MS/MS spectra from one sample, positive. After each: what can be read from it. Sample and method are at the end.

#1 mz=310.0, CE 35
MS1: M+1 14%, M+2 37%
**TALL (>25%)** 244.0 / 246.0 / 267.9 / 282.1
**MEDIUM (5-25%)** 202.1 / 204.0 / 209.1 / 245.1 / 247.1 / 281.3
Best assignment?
Reads as inorganic or metal-containing ion. A better scan would help confirm this. It comes off at 3.3 min.

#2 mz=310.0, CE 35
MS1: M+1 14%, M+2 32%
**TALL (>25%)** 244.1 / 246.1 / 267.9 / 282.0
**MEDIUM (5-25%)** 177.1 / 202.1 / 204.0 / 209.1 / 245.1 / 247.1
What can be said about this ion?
Reads as inorganic or metal-containing ion. A better scan would help confirm this. It comes off at 3.3 min.

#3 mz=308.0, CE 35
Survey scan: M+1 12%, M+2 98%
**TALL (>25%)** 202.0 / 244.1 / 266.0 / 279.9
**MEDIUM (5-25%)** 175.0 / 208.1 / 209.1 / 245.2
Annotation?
Reads as inorganic or metal-containing ion. A better scan would help confirm this. It comes off at 3.3 min.

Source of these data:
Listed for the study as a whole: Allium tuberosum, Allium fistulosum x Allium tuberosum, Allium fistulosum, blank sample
Mass spectrometer: LTQ-FT (Thermo Fisher Scientific)
Run details: organism: Allium tuberosum; tissue: leaf; cultivar: Kinumidori
Title: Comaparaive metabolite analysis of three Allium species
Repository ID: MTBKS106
